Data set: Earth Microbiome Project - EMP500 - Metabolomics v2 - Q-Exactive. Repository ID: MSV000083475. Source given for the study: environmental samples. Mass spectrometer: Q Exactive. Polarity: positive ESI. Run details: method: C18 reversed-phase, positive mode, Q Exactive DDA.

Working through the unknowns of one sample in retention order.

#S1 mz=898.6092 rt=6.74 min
57.070 (135, C4H9+), 71.086 (303, C5H11+), 85.101 (197, C6H13+), 87.044 (331, C4H7O2+), 89.060 (999, C4H9O2+), 121.065 (102, C8H9O+), 131.070 (84, C6H11O3+), 133.086 (524, C6H13O3+), 147.080 (74, C10H11O+), 149.096 (45, C10H13O+), 165.091 (45, C10H13O2+), 175.097 (49, C8H15O4+), 177.112 (112, C8H17O4+), 247.206 (174, C17H27O+), 291.232 (190, C19H31O2+)
Call: Tentatively CCCCCCCCCc1ccc(OCCOCCOCCOCCOCCOCCOCCOCCOCCOCCOCCOCCOCCOCCOCCO)cc1 or a related isomer (C45H84O16, [M+NH4]+). (p = 0.52).
Ranked candidates for C45H84O16 [M+NH4]+: CCCCCCCCCc1ccc(OCCOCCOCCOCCOCCOCCOCCOCCOCCOCCOCCOCCOCCOCCOCCO)cc1, p=39%; CCC(C)CCC(CC)c1ccc(OCCOCCOCCOCCOCCOCCOCCOCCOCCOCCOCCOCCOCCOCCOCCO)cc1, p=4%; none of these, p=57%

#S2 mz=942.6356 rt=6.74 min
57.070 (139, C4H9+), 71.086 (344, C5H11+), 73.065 (43, C4H9O+), 85.101 (194, C6H13+), 87.044 (348, C4H7O2+), 89.060 (999, C4H9O2+), 121.065 (108, C8H9O+), 131.070 (83, C6H11O3+), 133.086 (529, C6H13O3+), 135.080 (44, C9H11O+), 147.080 (85, C10H11O+), 149.096 (49, C10H13O+), 175.097 (44, C8H15O4+), 177.112 (119, C8H17O4+), 247.206 (163, C17H27O+), 291.232 (167, C19H31O2+)
Call: Tentatively CCCCCCCCCc1ccc(OCCOCCOCCOCCOCCOCCOCCOCCOCCOCCOCCOCCOCCOCCOCCOCCO)cc1 or a related isomer (C47H88O17, [M+NH4]+). (p = 0.52).
Ranked candidates for C47H88O17 [M+NH4]+: CCCCCCCCCc1ccc(OCCOCCOCCOCCOCCOCCOCCOCCOCCOCCOCCOCCOCCOCCOCCOCCO)cc1, p=37%; CCCCCCC(C)(C)c1ccc(OCCOCCOCCOCCOCCOCCOCCOCCOCCOCCOCCOCCOCCOCCOCCOCCO)cc1, p=7%; CCCCCC(C)(CC)c1ccc(OCCOCCOCCOCCOCCOCCOCCOCCOCCOCCOCCOCCOCCOCCOCCOCCO)cc1, p=6%; CCCC(C)(CC(C)C)c1ccc(OCCOCCOCCOCCOCCOCCOCCOCCOCCOCCOCCOCCOCCOCCOCCOCCO)cc1, p=6%; none of these, p=44%

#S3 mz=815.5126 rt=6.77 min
87.044 (71, C4H7O2+), 89.060 (107, C4H9O2+), 111.042 (260, C4H8NaO2+), 112.049 (60), 121.065 (86, C8H9O+), 127.036 (163, C4H8NaO3+), 130.974 (55), 133.086 (51, C6H13O3+), 141.052 (82, C5H10NaO3+), 155.068 (266, C6H12NaO3+), 156.075 (68), 169.082 (48), 170.092 (97), 171.063 (213, C6H12NaO4+), 183.099 (115, C8H16NaO3+), 185.079 (63, C7H14NaO4+), 199.094 (327, C8H16NaO4+), 200.103 (93), 213.109 (60, C9H18NaO4+), 214.118 (59), 215.089 (102, C8H16NaO5+), 243.120 (211, C10H20NaO5+), 271.152 (98, C12H24NaO5+), 272.900 (66), 287.147 (205, C12H24NaO6+), 303.139 (62), 331.170 (104, C23H23O2+), 375.199 (56, C16H32NaO8+), 391.193 (64), 435.223 (71, C20H35O10+), 458.901 (53), 470.534 (59), 516.019 (67), 729.406 (61), 765.135 (64), 815.514 (999, precursor)
Call: Tentative composition C41H76NaO14+. (p = 0.55)

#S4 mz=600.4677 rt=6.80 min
57.070 (420, C4H9+), 71.086 (507, C5H11+), 73.065 (130, C4H9O+), 83.086 (55, C6H11+), 85.101 (551, C6H13+), 87.044 (93, C4H7O2+), 89.060 (999, C4H9O2+), 99.117 (73, C7H15+), 117.091 (121, C6H13O2+), 131.107 (47, C7H15O2+), 133.086 (301, C6H13O3+), 141.164 (60, C10H21+), 177.112 (113, C8H17O4+), 185.190 (73, C12H25O+), 229.216 (110, C14H29O2+), 273.243 (47, C16H33O3+)
Call: Tentatively CCCCCCCCCCOCC(C)OCC(C)OCCOCCOCCOCCOCCOCCOCCO or a related isomer (C30H62O10, [M+NH4]+). Likely class: Organooxygen compounds. (p = 0.64).
Ranked candidates for C30H62O10 [M+NH4]+: CCCCCCCCCCOCC(C)OCC(C)OCCOCCOCCOCCOCCOCCOCCO, p=64%; Polidocanol, CCCCCCCCCCCCOCCOCCOCCOCCOCCOCCOCCOCCOCCO, p=7%; none of these, p=29%

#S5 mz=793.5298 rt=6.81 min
57.070 (141, C4H9+), 71.086 (286, C5H11+), 85.101 (201, C6H13+), 87.044 (339, C4H7O2+), 89.060 (999, C4H9O2+), 121.065 (136, C8H9O+), 131.070 (84, C6H11O3+), 133.086 (490, C6H13O3+), 135.080 (44, C9H11O+), 147.080 (92, C10H11O+), 149.096 (71, C10H13O+), 165.091 (50, C10H13O2+), 175.097 (40, C8H15O4+), 177.112 (92, C8H17O4+), 247.206 (170, C17H27O+), 291.232 (162, C19H31O2+)
Call: Tentatively CCCCCCCCCc1ccc(OCCOCCOCCOCCOCCOCCOCCOCCOCCOCCOCCOCCOCCO)cc1 or a related isomer (C41H76O14, [M+H]+). Likely class: Phenol ethers. (p = 0.52).
Ranked candidates for C41H76O14 [M+H]+: CCCCCCCCCc1ccc(OCCOCCOCCOCCOCCOCCOCCOCCOCCOCCOCCOCCOCCO)cc1, p=31%; CCC(C)CCC(CC)c1ccc(OCCOCCOCCOCCOCCOCCOCCOCCOCCOCCOCCOCCOCCO)cc1, p=5%; CCCCCCC(C)(C)c1ccc(OCCOCCOCCOCCOCCOCCOCCOCCOCCOCCOCCOCCOCCO)cc1, p=3%; none of these, p=61%

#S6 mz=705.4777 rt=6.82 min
57.070 (165, C4H9+), 71.086 (335, C5H11+), 85.101 (208, C6H13+), 87.044 (268, C4H7O2+), 89.060 (999, C4H9O2+), 121.065 (154, C8H9O+), 131.070 (69, C6H11O3+), 133.086 (525, C6H13O3+), 147.081 (88, C10H11O+), 149.096 (45, C10H13O+), 165.091 (59, C10H13O2+), 177.112 (94, C8H17O4+), 247.206 (174, C17H27O+), 291.232 (189, C19H31O2+)
Call: Tentatively CCCCCCCCCc1ccc(OCCOCCOCCOCCOCCOCCOCCOCCOCCOCCOCCO)cc1 or a related isomer (C37H68O12, [M+H]+). Likely class: Phenol ethers. (p = 0.52).
Ranked candidates for C37H68O12 [M+H]+: CCCCCCCCCc1ccc(OCCOCCOCCOCCOCCOCCOCCOCCOCCOCCOCCO)cc1, p=30%; none of these, p=70%

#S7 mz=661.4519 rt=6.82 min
57.070 (155, C4H9+), 71.086 (390, C5H11+), 85.101 (206, C6H13+), 87.044 (230, C4H7O2+), 89.060 (999, C4H9O2+), 121.065 (160, C8H9O+), 131.070 (57, C6H11O3+), 133.086 (499, C6H13O3+), 147.080 (86, C10H11O+), 149.096 (51, C10H13O+), 165.091 (92, C10H13O2+), 177.112 (95, C8H17O4+), 247.206 (191, C17H27O+), 291.232 (215, C19H31O2+)
Call: Tentatively CCCCCCCCCc1ccc(OCCOCCOCCOCCOCCOCCOCCOCCOCCOCCO)cc1 or a related isomer (C35H64O11, [M+H]+). Likely class: Phenol ethers. (p = 0.52).
Ranked candidates for C35H64O11 [M+H]+: CCCCCCCCCc1ccc(OCCOCCOCCOCCOCCOCCOCCOCCOCCOCCO)cc1, p=33%; CC(C)CC(C)CC(C)c1ccc(OCCOCCOCCOCCOCCOCCOCCOCCOCCOCCO)cc1, p=8%; CC(C)C(C)CC(C)(C)c1ccc(OCCOCCOCCOCCOCCOCCOCCOCCOCCOCCO)cc1, p=6%; CCCCCCC(C)(C)c1ccc(OCCOCCOCCOCCOCCOCCOCCOCCOCCOCCO)cc1, p=4%; CCCCCCCCCc1ccccc1OCCOCCOCCOCCOCCOCCOCCOCCOCCOCCO, p=3%; none of these, p=46%

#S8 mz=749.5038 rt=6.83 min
57.070 (145, C4H9+), 71.086 (332, C5H11+), 85.101 (200, C6H13+), 87.044 (313, C4H7O2+), 89.060 (999, C4H9O2+), 121.065 (144, C8H9O+), 131.070 (80, C6H11O3+), 133.086 (515, C6H13O3+), 147.080 (89, C10H11O+), 149.096 (64, C10H13O+), 165.091 (53, C10H13O2+), 175.097 (41, C8H15O4+), 177.112 (108, C8H17O4+), 247.206 (153, C17H27O+), 291.232 (186, C19H31O2+)
Call: Tentatively CCCCCCCCCc1ccc(OCCOCCOCCOCCOCCOCCOCCOCCOCCOCCOCCOCCO)cc1 or a related isomer (C39H72O13, [M+H]+). (p = 0.52).
Ranked candidates for C39H72O13 [M+H]+: CCCCCCCCCc1ccc(OCCOCCOCCOCCOCCOCCOCCOCCOCCOCCOCCOCCO)cc1, p=38%; none of these, p=62%

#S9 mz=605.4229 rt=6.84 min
57.070 (202, C4H9+), 58.074 (20), 67.016 (32, C2H4NaO+), 69.070 (33, C5H9+), 71.086 (196, C5H11+), 73.065 (58, C4H9O+), 83.086 (27, C6H11+), 85.101 (124, C6H13+), 87.044 (49, C4H7O2+), 89.060 (444, C4H9O2+), 90.063 (22), 91.054 (19, C7H7+), 97.101 (28, C7H13+), 111.117 (24, C8H15+), 117.091 (30, C6H13O2+), 133.086 (224, C6H13O3+), 144.077 (32), 166.090 (52), 177.113 (70, C8H17O4+), 188.103 (49), 210.117 (31), 221.138 (19, C10H21O5+), 283.175 (37, C12H27O7+), 289.162 (26, C12H26NaO6+), 333.189 (45, C14H30NaO7+), 605.423 (999, precursor)
Call: Likely Polidocanol, CCCCCCCCCCCCOCCOCCOCCOCCOCCOCCOCCOCCOCCO or a close isomer (C30H62O10, [M+Na]+). Likely class: Organooxygen compounds. Another ion of the same compound would help confirm this. (p = 0.76)

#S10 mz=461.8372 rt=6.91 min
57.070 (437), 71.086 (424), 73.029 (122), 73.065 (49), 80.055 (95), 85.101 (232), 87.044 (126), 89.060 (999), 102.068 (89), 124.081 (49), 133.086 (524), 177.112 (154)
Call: Low-mass fragments fit 133.086 C6H13O3+, 89.060 C4H9O2+, 87.044 C4H7O2+, 85.101 C6H13+, 73.029 C3H5O2+, 71.086 C5H11+. Possible markers: 133.086 (polyethylene glycol unit), 89.060 (polyethylene glycol unit).

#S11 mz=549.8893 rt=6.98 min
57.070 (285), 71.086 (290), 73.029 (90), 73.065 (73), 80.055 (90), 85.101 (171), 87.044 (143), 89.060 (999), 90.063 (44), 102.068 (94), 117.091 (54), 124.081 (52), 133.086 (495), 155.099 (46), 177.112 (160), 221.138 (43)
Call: Low-mass fragments fit 133.086 C6H13O3+, 117.091 C6H13O2+, 89.060 C4H9O2+, 87.044 C4H7O2+, 85.101 C6H13+, 73.065 C4H9O+, 73.029 C3H5O2+, 71.086 C5H11+, 57.070 C4H9+. Possible markers: 133.086 (polyethylene glycol unit), 89.060 (polyethylene glycol unit).

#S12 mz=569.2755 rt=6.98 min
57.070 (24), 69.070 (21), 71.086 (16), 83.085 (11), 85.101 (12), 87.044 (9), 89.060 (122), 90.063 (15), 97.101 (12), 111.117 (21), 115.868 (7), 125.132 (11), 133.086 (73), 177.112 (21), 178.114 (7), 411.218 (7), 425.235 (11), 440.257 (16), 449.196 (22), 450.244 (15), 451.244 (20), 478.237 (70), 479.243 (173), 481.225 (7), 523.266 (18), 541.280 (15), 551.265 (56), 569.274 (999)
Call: Candidate ion formulas, none certain: C27H46NaO9S+ (88% of fragment height). If right, neutral C27H46O9S, [M+Na]+. If C27H46NaO9S+: fragment formulas: 551.265 C27H44NaO8S+, 541.280 C26H46NaO8S+, 481.225 C25H37O7S+, 479.243 C24H40NaO6S+, 449.196 C22H34NaO6S+, 425.235 C23H37O5S+, 411.218 C20H36NaO5S+, 177.112 C8H17O4+, 133.086 C6H13O3+, 125.132 C9H17+, 111.117 C8H15+, 97.101 C7H13+, 89.060 C4H9O2+, 87.044 C4H7O2+, 85.101 C6H13+, 83.085 C6H11+, 71.086 C5H11+, 69.070 C5H9+, 57.070 C4H9+. Precursor loses H2O to 551.265.

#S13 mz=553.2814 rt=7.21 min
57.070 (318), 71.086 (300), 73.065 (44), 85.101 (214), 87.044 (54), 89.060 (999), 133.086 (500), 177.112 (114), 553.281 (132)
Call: Low-mass fragments fit 133.086 C6H13O3+, 89.060 C4H9O2+, 87.044 C4H7O2+, 85.101 C6H13+, 71.086 C5H11+. Possible markers: 133.086 (polyethylene glycol unit), 89.060 (polyethylene glycol unit).

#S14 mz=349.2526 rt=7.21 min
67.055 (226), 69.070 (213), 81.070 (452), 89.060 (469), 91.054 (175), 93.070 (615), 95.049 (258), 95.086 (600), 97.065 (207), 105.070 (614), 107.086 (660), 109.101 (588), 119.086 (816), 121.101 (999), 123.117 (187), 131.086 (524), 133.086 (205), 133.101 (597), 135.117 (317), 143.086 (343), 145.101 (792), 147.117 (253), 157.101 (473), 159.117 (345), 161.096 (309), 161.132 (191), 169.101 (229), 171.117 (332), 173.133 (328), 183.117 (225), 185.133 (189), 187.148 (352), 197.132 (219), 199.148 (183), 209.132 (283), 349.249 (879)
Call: Low-mass fragments fit 173.133 C13H17+, 171.117 C13H15+, 169.101 C13H13+, 161.132 C12H17+, 159.117 C12H15+, 157.101 C12H13+, 147.117 C11H15+, 145.101 C11H13+, 143.086 C11H11+, 135.117 C10H15+, 133.101 C10H13+, 133.086 C6H13O3+, 131.086 C10H11+, 123.117 C9H15+, 121.101 C9H13+, 119.086 C9H11+, 109.101 C8H13+, 107.086 C8H11+, 105.070 C8H9+, 97.065 C6H9O+, 95.086 C7H11+, 95.049 C6H7O+, 93.070 C7H9+, 91.054 C7H7+, 89.060 C4H9O2+, 81.070 C6H9+, 69.070 C5H9+, 67.055 C5H7+. Possible markers: 133.086 (polyethylene glycol unit), 91.054 (benzyl or tropylium), 89.060 (polyethylene glycol unit).

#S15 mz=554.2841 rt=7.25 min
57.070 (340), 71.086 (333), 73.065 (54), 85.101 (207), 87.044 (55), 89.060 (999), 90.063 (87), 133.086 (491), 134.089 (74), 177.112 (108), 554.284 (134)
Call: Low-mass fragments fit 133.086 C6H13O3+, 89.060 C4H9O2+, 87.044 C4H7O2+, 85.101 C6H13+, 73.065 C4H9O+, 71.086 C5H11+. Possible markers: 133.086 (polyethylene glycol unit), 89.060 (polyethylene glycol unit).
